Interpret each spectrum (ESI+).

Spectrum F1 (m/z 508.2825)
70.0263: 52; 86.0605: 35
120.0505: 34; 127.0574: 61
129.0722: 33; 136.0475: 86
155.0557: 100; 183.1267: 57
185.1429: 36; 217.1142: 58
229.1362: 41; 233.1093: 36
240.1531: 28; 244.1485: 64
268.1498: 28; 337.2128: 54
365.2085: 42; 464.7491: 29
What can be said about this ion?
Low-mass fragments fit 86.0605 C4H8NO+. No formula scored well. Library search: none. Elutes at 3.1 min.

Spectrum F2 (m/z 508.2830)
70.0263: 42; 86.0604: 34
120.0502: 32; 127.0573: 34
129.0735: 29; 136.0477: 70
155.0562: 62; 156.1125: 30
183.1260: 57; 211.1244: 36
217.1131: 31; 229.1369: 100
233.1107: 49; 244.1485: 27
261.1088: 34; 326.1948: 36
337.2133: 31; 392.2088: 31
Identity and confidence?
Low-mass fragments fit 86.0604 C4H8NO+. No formula scored well. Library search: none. Elutes at 3.1 min.

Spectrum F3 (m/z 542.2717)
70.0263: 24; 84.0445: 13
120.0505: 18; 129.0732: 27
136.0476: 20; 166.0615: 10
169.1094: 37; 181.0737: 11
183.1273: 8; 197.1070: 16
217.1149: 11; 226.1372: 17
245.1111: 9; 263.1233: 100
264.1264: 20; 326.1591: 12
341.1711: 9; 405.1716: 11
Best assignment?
Low-mass fragments fit 84.0445 C4H6NO+. No formula scored well. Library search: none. Elutes at 3.1 min.

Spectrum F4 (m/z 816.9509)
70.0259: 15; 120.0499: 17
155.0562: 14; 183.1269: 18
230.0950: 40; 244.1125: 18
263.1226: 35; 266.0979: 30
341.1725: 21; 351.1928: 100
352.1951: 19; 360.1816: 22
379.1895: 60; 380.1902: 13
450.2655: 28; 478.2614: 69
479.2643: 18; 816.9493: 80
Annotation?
No formula scored well. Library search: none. Elutes at 3.3 min.

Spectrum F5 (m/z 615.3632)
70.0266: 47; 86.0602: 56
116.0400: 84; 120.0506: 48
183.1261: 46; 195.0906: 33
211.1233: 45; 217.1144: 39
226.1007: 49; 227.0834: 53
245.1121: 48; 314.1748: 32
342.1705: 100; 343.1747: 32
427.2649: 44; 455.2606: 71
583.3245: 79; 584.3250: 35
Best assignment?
Low-mass fragments fit 86.0602 C4H8NO+. No formula scored well. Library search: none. Elutes at 3.7 min.

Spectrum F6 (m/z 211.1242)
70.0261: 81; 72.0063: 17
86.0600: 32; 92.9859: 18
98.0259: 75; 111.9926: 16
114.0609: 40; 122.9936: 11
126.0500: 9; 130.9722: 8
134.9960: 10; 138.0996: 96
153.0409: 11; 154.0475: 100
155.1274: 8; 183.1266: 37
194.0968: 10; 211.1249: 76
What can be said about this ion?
Losses from the precursor: NH3 to 194.0968. No formula scored well. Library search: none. Elutes at 3.9 min.

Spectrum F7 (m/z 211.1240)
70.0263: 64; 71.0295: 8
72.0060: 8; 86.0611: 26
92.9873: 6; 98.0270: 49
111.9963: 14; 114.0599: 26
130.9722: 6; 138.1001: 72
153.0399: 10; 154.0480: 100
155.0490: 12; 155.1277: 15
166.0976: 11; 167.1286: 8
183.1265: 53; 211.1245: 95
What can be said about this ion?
No formula scored well. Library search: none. Elutes at 3.9 min.

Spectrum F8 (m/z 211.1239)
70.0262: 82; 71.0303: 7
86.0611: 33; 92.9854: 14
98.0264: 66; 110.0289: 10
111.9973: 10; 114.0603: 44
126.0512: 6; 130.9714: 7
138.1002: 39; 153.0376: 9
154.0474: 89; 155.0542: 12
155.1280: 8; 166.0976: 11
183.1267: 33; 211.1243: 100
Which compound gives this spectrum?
No formula scored well. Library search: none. Elutes at 3.9 min.

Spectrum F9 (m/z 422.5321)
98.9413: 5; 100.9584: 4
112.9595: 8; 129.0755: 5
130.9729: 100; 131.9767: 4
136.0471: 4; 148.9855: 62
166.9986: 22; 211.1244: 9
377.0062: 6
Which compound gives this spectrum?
Reads as inorganic or metal-containing ion. (p = 0.80). Elutes at 4.0 min.

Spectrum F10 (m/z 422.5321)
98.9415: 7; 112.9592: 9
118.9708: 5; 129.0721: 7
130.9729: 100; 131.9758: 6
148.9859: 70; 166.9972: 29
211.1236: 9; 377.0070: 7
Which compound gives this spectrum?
Reads as inorganic or metal-containing ion. (p = 0.80). Elutes at 4.0 min.

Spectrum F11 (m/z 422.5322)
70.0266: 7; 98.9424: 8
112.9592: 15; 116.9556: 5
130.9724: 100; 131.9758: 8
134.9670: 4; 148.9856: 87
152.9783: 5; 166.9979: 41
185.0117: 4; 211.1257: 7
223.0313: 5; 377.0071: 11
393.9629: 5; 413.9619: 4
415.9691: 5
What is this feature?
Reads as inorganic or metal-containing ion. (p = 0.80). Elutes at 4.0 min.

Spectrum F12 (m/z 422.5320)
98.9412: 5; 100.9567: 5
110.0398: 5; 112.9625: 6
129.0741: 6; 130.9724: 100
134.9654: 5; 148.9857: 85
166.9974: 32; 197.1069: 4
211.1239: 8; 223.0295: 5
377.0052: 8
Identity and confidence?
Reads as inorganic or metal-containing ion. (p = 0.80). Elutes at 4.1 min.

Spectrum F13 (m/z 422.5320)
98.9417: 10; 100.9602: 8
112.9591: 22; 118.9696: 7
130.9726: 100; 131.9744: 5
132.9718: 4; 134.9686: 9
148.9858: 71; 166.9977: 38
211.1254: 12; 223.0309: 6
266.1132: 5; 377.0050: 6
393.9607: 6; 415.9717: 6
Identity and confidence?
Reads as inorganic or metal-containing ion. (p = 0.80). Elutes at 4.7 min.

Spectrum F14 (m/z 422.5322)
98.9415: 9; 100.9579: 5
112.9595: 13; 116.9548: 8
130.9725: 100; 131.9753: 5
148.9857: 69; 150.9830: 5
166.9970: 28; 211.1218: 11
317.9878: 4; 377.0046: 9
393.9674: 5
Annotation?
Reads as inorganic or metal-containing ion. (p = 0.80). Elutes at 4.7 min.

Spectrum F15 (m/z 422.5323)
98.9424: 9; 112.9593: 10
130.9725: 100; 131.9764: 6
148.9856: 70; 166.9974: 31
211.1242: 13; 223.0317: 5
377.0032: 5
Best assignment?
Reads as inorganic or metal-containing ion. (p = 0.80). Elutes at 4.7 min.

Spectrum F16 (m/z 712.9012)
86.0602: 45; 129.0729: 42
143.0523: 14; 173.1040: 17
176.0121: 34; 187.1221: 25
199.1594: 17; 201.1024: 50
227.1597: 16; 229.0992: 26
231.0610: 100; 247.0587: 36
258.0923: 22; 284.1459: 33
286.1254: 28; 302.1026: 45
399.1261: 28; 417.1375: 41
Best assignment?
Low-mass fragments fit 86.0602 C4H8NO+. No formula scored well. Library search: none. Elutes at 4.7 min.

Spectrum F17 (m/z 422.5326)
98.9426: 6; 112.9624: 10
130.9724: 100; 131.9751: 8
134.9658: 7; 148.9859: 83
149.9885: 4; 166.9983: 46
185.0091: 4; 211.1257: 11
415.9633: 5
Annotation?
Reads as inorganic or metal-containing ion. (p = 0.80). Elutes at 4.7 min.

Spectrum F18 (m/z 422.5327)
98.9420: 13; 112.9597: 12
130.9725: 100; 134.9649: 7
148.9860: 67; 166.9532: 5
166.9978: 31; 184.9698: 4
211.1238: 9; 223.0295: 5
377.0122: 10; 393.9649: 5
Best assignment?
Reads as inorganic or metal-containing ion. (p = 0.80). Elutes at 4.8 min.

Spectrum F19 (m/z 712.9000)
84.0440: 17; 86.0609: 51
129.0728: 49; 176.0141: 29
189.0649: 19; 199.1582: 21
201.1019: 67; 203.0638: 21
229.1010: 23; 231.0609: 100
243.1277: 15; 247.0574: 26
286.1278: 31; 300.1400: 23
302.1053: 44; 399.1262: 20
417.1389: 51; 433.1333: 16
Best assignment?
Low-mass fragments fit 84.0440 C4H6NO+. No formula scored well. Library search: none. Elutes at 4.8 min.

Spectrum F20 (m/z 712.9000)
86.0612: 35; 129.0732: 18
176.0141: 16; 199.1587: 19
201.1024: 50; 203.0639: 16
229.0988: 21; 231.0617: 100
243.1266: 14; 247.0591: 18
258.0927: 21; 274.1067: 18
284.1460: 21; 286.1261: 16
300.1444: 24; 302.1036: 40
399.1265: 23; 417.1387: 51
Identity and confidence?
No formula scored well. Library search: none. Elutes at 5.4 min.

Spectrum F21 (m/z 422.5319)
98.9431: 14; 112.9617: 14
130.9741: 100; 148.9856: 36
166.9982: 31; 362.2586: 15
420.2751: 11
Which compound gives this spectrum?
Reads as inorganic or metal-containing ion. This scan alone may not settle the call. (p = 0.78). Elutes at 5.4 min.

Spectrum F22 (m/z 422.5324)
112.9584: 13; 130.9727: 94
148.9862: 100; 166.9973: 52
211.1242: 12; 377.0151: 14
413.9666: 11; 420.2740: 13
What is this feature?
Reads as inorganic or metal-containing ion. (p = 0.80). Elutes at 5.4 min.

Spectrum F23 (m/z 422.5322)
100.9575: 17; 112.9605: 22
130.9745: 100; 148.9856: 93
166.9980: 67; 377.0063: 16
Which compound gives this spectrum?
Reads as inorganic or metal-containing ion. (p = 0.80). Elutes at 5.5 min.

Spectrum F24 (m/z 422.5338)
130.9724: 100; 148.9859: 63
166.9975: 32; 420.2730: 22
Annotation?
Reads as inorganic or metal-containing ion. (p = 0.80). Elutes at 5.5 min.

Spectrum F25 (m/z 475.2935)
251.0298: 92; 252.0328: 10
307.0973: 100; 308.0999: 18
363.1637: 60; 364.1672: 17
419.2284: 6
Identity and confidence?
Best ion formula, uncertain: C26H35N8O+. This ion alone may not settle the call. Some main peaks are unassigned, so the spectrum may be mixed. Elutes at 5.6 min.

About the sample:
Species named by the depositors: Skin microbe isolates
Mass spectrometer: impact HD
Preparation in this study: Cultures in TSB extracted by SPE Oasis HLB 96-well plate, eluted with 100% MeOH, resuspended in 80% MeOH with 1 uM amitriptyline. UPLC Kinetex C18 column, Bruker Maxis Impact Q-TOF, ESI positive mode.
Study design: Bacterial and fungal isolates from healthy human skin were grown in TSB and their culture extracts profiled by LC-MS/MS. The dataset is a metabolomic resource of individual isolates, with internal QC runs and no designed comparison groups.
Extract: SPE HLB, 100% MeOH elution
Medium: TSB
Setting: human skin isolate
Material: culture extract of skin isolate
Data set: Human Skin Microbiome Isolates
Accession: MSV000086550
